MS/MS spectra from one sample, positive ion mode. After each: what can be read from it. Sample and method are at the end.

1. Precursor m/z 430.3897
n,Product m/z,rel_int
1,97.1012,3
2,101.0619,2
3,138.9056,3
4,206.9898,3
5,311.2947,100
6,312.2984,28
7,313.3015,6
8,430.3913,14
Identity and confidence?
Tentatively bis(2-hydroxyethyl)-methyl-(2-octadecanoyloxyethyl)azanium, CCCCCCCCCCCCCCCCCC(=O)OCC[N+](C)(CCO)CCO or a related isomer (C25H52NO4, [M]+). It comes off at 8.0 min.
Structure candidates, most likely first: bis(2-hydroxyethyl)-methyl-(2-octadecanoyloxyethyl)azanium, CCCCCCCCCCCCCCCCCC(=O)OCC[N+](C)(CCO)CCO as [M]+ (0.62) | 2-(2-prop-2-enoxyethoxy)ethyl octadecanoate, C=CCOCCOCCOC(=O)CCCCCCCCCCCCCCCCC as [M+NH4]+ (0.04) | 2-[2-[2-(methylamino)ethoxy]ethoxy]ethyl octadecanoate, CCCCCCCCCCCCCCCCCC(=O)OCCOCCOCCNC as [M+H]+ (0.03) | none of these (0.31)
Peaks: 430.3913 C25H52NO4+ precursor | 311.2947 C20H39O2+

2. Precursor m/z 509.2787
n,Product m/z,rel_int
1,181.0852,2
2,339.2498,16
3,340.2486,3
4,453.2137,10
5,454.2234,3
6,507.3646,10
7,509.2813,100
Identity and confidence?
The ion is C29H43NaO4P+. Another ion of the same compound would help confirm this. It comes off at 8.2 min.

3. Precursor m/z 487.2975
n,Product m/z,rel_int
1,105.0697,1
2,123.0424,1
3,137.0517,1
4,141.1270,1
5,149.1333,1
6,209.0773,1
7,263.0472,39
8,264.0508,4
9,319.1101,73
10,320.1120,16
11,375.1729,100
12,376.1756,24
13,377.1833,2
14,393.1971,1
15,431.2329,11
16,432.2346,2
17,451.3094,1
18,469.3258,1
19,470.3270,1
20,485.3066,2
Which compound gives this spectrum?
Tentatively CC(C)(C)c1cc2c(c(C(C)(C)C)c1)OP(=O)(O)Oc1c(cc(C(C)(C)C)cc1C(C)(C)C)C2 (C29H43O4P, [M+H]+). Likely class: Organic phosphoric acids and derivatives. It comes off at 8.2 min.
Structure candidates for C29H43O4P [M+H]+, most likely first: CC(C)(C)c1cc2c(c(C(C)(C)C)c1)OP(=O)(O)Oc1c(cc(C(C)(C)C)cc1C(C)(C)C)C2 (0.53) | CC(C)(C)c1ccc2c(C(C)(C)C)c1Cc1c(C(C)(C)C)ccc(c1C(C)(C)C)OP(=O)(O)O2 (0.04) | COP1(=O)Oc2c(cc(C(C)(C)C)cc2C(C)(C)C)-c2cc(C(C)(C)C)cc(C(C)(C)C)c2O1 (0.04) | CC(C)(C)c1cc2c(c(C(C)(C)C)c1)Cc1c(cc(C(C)(C)C)cc1C(C)(C)C)OP(=O)(O)O2 (0.04) | none of these (0.35)
Peaks: 375.1729 C21H28O4P+ | 319.1101 C17H20O4P+ | 263.0472 C13H12O4P+

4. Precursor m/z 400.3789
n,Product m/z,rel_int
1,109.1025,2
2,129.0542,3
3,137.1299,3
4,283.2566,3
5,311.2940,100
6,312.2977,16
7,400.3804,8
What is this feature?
Ion formula probably C24H50NO3+. It comes off at 8.3 min.

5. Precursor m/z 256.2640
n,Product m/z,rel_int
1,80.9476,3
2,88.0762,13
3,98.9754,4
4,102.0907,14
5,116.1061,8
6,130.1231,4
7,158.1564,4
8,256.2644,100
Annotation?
C16H34NO+; most likely C16H33NO as [M+H]+. No structure assigned. A better scan would help confirm this. It comes off at 8.3 min.
Structure candidates for C16H33NO [M+H]+, most likely first: Palmitamide, CCCCCCCCCCCCCCCC(N)=O (0.35) | none of these (0.65)
Peaks: 256.2644 C16H34NO+ precursor | 130.1231 C7H16NO+ | 102.0907 C5H12NO+ | 88.0762 C4H10NO+

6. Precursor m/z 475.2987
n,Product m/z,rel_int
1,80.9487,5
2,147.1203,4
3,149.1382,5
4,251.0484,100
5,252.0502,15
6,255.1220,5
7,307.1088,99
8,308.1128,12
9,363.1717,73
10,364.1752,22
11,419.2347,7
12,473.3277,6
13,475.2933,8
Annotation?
C28H44O4P+; most likely C28H43O4P as [M+H]+. No structure assigned. Likely class: Organic phosphoric acids and derivatives. It comes off at 8.4 min.
Structure candidates for C28H43O4P [M+H]+, most likely first: bis(2,4-ditert-butylphenyl) hydrogen phosphate, CC(C)(C)c1ccc(OP(=O)(O)Oc2ccc(C(C)(C)C)cc2C(C)(C)C)c(C(C)(C)C)c1 (0.30) | bis(2,6-ditert-butylphenyl) hydrogen phosphate, CC(C)(C)c1cccc(C(C)(C)C)c1OP(=O)(O)Oc1c(C(C)(C)C)cccc1C(C)(C)C (0.07) | CC(C)(C)CC(C)(C)c1ccc(OP(=O)(O)Oc2ccc(C(C)(C)CC(C)(C)C)cc2)cc1 (0.04) | bis(3,5-ditert-butylphenyl) hydrogen phosphate, CC(C)(C)c1cc(OP(=O)(O)Oc2cc(C(C)(C)C)cc(C(C)(C)C)c2)cc(C(C)(C)C)c1 (0.03) | none of these (0.56)
Peaks: 475.2933 C28H44O4P+ precursor | 419.2347 C24H36O4P+ | 363.1717 C20H28O4P+ | 251.0484 C12H12O4P+

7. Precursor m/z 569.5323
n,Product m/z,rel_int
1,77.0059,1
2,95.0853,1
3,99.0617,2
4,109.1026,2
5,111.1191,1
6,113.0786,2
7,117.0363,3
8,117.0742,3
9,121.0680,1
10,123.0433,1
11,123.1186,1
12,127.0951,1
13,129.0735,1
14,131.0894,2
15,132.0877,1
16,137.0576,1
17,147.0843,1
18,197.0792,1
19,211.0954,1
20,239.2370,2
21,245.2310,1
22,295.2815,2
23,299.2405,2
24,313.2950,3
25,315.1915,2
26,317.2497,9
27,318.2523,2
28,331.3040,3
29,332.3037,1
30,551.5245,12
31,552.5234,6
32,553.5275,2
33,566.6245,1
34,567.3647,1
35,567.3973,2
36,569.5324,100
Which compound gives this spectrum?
By mass alone: 95.0853 C7H11+. It comes off at 8.9 min.

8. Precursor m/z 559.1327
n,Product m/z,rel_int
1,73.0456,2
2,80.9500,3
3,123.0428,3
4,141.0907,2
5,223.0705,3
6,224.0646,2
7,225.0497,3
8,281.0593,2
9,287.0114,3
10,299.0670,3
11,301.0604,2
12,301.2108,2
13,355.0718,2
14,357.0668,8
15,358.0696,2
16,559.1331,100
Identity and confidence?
Likely siloxane background ion. A better scan would help confirm this. It comes off at 9.0 min.

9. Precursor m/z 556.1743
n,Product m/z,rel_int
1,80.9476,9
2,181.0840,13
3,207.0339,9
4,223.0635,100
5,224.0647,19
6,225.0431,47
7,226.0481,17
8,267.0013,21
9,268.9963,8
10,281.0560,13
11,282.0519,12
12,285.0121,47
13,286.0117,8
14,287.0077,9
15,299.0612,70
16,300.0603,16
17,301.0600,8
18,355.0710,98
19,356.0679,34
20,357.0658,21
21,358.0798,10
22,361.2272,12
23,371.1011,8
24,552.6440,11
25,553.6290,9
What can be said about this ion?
Likely siloxane background ion. It comes off at 9.0 min.

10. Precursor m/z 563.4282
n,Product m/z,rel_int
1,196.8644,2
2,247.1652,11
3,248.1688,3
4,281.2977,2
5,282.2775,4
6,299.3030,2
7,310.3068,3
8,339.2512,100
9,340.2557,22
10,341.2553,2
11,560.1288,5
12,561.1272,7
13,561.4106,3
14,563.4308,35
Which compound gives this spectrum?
C32H60NaO6+; most likely C32H60O6 as [M+Na]+. No structure assigned. A better scan would help confirm this. It comes off at 9.0 min.
Peaks: 563.4308 C32H60NaO6+ precursor | 339.2512 C18H36NaO4+

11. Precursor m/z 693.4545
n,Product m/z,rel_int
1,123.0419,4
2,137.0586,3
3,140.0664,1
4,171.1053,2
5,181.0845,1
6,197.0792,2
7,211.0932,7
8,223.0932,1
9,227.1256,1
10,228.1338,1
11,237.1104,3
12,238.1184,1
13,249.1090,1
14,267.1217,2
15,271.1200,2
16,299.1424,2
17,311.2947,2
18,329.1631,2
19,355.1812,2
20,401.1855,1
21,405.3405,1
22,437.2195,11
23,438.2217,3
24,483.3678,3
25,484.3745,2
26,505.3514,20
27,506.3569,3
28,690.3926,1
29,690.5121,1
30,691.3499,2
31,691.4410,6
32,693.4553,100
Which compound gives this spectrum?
Ion formula probably C37H66NaO10+. It comes off at 9.5 min.
Peaks: 693.4553 C37H66NaO10+ precursor | 505.3514 C28H50NaO6+ | 311.2947 C20H39O2+ | 267.1217 C12H20NaO5+ | 237.1104 C11H18NaO4+ | 227.1256 C10H20NaO4+ | 197.0792 C8H14NaO4+ | 181.0845 C8H14NaO3+ | 137.0586 C6H10NaO2+ | 123.0419 C5H8NaO2+

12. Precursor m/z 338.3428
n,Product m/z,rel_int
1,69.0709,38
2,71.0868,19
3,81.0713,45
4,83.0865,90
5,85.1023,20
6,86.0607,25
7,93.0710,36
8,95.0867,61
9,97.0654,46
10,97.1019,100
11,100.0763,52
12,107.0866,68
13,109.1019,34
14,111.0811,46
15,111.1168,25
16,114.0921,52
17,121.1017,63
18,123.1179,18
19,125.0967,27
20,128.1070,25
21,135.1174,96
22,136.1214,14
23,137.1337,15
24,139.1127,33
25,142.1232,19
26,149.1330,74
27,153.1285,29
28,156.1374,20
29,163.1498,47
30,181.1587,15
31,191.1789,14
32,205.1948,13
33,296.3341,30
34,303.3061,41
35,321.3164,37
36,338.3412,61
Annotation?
C22H44NO+; most likely C22H43NO as [M+H]+. No structure assigned. Likely class: Fatty Acyls. It comes off at 9.7 min.
Peaks: 338.3412 C22H44NO+ precursor | 321.3164 C22H41O+ | 303.3061 C22H39+ | 181.1587 C12H21O+ | 153.1285 C10H17O+ | 149.1330 C11H17+ | 142.1232 C8H16NO+ | 139.1127 C9H15O+ | 137.1337 C10H17+ | 135.1174 C10H15+ | 128.1070 C7H14NO+ | 125.0967 C8H13O+ | 123.1179 C9H15+ | 121.1017 C9H13+ | 114.0921 C6H12NO+ | 111.1168 C8H15+ | 111.0811 C7H11O+ | 109.1019 C8H13+ | 107.0866 C8H11+ | 100.0763 C5H10NO+ | 97.1019 C7H13+ | 97.0654 C6H9O+ | 95.0867 C7H11+ | 93.0710 C7H9+ | 86.0607 C4H8NO+ | 85.1023 C6H13+ | 83.0865 C6H11+ | 69.0709 C5H9+

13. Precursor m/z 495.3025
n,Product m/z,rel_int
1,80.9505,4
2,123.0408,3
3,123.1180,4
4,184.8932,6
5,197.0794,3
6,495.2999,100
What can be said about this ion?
Ion formula probably C33H39N2O2+. A better scan would help confirm this. It comes off at 9.8 min.

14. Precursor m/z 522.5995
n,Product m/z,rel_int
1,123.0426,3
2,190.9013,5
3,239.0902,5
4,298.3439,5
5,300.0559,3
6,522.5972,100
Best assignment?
Ion formula probably C36H76N+. A better scan would help confirm this. It comes off at 10.3 min.

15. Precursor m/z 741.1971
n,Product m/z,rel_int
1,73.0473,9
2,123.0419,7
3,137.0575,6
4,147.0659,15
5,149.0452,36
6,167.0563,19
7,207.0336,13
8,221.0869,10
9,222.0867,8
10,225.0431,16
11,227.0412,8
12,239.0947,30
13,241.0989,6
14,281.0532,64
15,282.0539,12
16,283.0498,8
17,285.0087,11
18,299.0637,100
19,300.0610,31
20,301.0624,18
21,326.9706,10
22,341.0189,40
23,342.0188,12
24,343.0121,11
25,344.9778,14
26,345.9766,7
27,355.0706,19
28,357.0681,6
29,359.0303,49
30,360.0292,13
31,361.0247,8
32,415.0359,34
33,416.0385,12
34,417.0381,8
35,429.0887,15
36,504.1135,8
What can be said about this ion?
By mass alone: 167.0563 C6H7N4O2+, 149.0452 C5H9O5+, 147.0659 C6H11O4+. It comes off at 10.5 min.

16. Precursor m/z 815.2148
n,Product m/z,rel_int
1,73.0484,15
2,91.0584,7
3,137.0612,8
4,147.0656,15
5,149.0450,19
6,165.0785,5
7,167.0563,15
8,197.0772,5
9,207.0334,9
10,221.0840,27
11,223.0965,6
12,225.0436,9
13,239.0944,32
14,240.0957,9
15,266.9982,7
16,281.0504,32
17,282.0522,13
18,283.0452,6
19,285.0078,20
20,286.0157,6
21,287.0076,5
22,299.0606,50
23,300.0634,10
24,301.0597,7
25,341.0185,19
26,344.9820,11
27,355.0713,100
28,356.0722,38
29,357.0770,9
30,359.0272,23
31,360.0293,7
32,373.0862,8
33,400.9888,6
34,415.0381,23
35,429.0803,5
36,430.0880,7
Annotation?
By mass alone: 167.0563 C6H7N4O2+, 149.0450 C5H9O5+, 147.0656 C6H11O4+. It comes off at 11.0 min.

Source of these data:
Organism: Homo sapiens
Instrument: maXis
Preparation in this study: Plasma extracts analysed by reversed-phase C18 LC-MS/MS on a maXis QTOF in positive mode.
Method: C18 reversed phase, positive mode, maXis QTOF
Material: blood plasma
Title: ONR - Human-Plasma - QTOF
Tags: human, plasma
Repository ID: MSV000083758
